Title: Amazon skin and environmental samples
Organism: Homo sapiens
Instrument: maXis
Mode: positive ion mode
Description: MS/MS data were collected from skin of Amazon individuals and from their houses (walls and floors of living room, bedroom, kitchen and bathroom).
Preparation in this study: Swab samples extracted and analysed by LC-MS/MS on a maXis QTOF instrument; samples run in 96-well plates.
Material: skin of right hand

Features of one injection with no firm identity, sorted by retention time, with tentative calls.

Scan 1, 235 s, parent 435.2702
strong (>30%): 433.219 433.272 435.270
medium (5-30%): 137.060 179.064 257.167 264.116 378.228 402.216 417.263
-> Ion formula probably C23H40NaO6+. Another ion of the same compound would help confirm this.

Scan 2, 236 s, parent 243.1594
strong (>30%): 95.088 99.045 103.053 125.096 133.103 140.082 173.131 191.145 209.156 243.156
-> Fragments with one fitting formula: 99.045 C5H7O2+. No confident formula. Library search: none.

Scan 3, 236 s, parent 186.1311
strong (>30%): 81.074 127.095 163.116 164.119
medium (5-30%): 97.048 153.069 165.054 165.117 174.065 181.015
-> No confident formula. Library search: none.

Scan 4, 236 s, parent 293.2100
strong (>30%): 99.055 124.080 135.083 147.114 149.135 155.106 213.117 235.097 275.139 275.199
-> Precursor loses H2O to 275.199. Ion formula probably C18H29O3+. A better scan would help confirm this. Much of the strong signal is not assigned to this ion.

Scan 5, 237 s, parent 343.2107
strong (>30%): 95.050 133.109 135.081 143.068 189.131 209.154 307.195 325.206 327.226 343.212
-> Ion formula probably C18H31O6+. A better scan would help confirm this. Much of the strong signal is not assigned to this ion.

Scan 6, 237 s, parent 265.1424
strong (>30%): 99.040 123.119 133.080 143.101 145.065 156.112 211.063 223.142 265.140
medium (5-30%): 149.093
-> Ion formula probably C13H22NaO4+. Another ion of the same compound would help confirm this. Much of the strong signal is not assigned to this ion.

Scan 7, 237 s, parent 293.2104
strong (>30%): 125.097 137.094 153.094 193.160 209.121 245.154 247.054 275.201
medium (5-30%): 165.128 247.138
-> Precursor loses H2O to 275.201. Ion formula probably C18H29O3+. A better scan would help confirm this. Much of the strong signal is not assigned to this ion.

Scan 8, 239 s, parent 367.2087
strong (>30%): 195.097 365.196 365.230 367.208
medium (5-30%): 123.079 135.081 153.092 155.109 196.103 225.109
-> Ion formula probably C18H32NaO6+. A better scan would help confirm this.

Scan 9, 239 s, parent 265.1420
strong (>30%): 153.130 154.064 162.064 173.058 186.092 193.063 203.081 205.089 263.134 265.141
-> Ion formula probably C13H22NaO4+. Another ion of the same compound would help confirm this. Much of the strong signal is not assigned to this ion.

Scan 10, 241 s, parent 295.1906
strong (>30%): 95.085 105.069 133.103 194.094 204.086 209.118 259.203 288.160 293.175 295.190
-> Fragments: 209.118 C12H17O3+, 95.085 C7H11+. Composition C17H27O4+; not identified further. Much of the strong signal is not assigned to this ion.

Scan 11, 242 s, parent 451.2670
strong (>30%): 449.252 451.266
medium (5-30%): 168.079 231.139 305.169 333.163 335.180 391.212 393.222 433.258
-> Precursor loses H2O to 433.258. No confident formula. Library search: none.

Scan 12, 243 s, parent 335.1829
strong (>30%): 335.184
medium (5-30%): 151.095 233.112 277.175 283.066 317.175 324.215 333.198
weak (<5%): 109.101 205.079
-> Ion formula probably C17H28NaO5+. A better scan would help confirm this.

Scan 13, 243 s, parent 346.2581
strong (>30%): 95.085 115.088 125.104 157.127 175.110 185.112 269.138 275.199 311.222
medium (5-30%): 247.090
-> Precursor loses H2O + NH3 to 311.222. Ion formula probably C18H36NO5+. A better scan would help confirm this. Much of the strong signal is not assigned to this ion.

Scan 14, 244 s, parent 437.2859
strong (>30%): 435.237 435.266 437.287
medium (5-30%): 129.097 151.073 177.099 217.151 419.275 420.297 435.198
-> Precursor loses H2O to 419.275. No confident formula. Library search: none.

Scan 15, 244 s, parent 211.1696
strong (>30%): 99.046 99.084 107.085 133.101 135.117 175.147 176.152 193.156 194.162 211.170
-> Precursor loses 2 H2O to 175.147. Fragments: 175.147 C13H19+, 135.117 C10H15+, 133.101 C10H13+. Composition C13H23O2+; not identified further.

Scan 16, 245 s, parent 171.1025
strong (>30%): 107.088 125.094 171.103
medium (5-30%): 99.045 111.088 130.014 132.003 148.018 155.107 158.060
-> Likely formula C9H14O3 ([M+H]+, ion C9H15O3+).

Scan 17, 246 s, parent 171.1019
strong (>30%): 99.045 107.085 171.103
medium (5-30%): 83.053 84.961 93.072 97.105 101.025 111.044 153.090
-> Precursor loses H2O to 153.090, CH2O2 + H2O to 107.085. Candidate ion formulas, none certain: C9H15O3+ (28% of fragment height). Assuming C9H15O3+: main product ions: 153.090 C9H13O2+, 107.085 C8H11+, 99.045 C5H7O2+. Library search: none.

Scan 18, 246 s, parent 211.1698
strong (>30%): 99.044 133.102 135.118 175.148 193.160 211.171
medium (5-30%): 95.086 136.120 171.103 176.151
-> Precursor loses H2O to 193.160, 2 H2O to 175.148. Fragments with one fitting formula: 95.086 C7H11+. No confident formula. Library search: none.

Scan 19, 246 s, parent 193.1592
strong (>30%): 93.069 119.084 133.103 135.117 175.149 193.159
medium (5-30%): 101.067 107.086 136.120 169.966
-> Precursor loses H2O to 175.149. Peaks explained: 175.149 C13H19+, 135.117 C10H15+. Likely formula C13H20O ([M+H]+, ion C13H21O+).

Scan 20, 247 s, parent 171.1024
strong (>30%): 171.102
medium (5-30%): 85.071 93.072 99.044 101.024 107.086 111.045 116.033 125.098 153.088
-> Precursor loses CH2O2 + H2O to 107.086. Composition C9H15O3+; not identified further. A better scan would help confirm this.

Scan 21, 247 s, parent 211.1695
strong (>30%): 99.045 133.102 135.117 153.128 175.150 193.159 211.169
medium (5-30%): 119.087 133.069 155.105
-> Precursor loses H2O to 193.159. Fragments: 153.128 C10H17O+, 135.117 C10H15+, 133.102 C10H13+. Likely formula C13H22O2 ([M+H]+, ion C13H23O2+).

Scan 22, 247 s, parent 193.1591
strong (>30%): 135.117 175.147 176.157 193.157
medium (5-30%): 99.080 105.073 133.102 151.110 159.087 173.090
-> Precursor loses H2O to 175.147. Candidate ion formulas, none certain: C13H21O+ (42% of fragment height). If right, neutral C13H20O, [M+H]+. Assuming C13H21O+: fragments: 175.147 C13H19+, 135.117 C10H15+, 99.080 C6H11O+. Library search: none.

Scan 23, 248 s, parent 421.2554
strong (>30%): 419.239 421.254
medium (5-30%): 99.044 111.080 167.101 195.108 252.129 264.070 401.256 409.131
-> No confident formula. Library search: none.

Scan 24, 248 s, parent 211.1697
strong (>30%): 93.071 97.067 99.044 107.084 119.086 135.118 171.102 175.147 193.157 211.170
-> Composition C13H23O2+; not identified further. A better scan would help confirm this.

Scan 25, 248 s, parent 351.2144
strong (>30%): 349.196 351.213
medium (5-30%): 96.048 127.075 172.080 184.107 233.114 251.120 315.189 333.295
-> No confident formula. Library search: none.

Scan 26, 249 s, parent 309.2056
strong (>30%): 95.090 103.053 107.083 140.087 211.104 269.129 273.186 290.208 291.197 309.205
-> Ion formula probably C18H29O4+. A better scan would help confirm this. Much of the strong signal is not assigned to this ion.

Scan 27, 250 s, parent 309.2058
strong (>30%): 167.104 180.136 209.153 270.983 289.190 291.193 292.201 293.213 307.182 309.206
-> Ion formula probably C18H29O4+. A better scan would help confirm this. Much of the strong signal is not assigned to this ion.

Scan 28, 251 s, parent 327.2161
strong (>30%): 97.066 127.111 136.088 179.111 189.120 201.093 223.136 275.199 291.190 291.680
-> Ion formula probably C18H31O5+. Much of the strong signal is not assigned to this ion.

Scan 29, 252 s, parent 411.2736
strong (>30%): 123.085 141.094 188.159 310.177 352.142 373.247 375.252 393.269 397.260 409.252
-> Precursor loses 2 H2O to 375.252. Ion formula probably C23H39O6+. A better scan would help confirm this. Much of the strong signal is not assigned to this ion.

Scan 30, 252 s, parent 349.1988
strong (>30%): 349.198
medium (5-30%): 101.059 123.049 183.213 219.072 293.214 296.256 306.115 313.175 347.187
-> Ion formula probably C18H30NaO5+. Another ion of the same compound would help confirm this.

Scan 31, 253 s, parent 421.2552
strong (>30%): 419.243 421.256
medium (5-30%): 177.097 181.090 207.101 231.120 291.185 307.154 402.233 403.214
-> No confident formula. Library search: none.

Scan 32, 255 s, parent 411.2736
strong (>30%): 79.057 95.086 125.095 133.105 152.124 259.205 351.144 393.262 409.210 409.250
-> Precursor loses H2O to 393.262. Ion formula probably C23H39O6+. A better scan would help confirm this. Much of the strong signal is not assigned to this ion.

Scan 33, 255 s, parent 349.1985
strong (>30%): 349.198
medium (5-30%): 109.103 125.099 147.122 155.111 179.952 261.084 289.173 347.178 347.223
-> Ion formula probably C18H30NaO5+. A better scan would help confirm this.

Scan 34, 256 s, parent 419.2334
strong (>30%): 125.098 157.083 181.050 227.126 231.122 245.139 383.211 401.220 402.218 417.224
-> Precursor loses 2 H2O to 383.211. No confident formula. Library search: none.
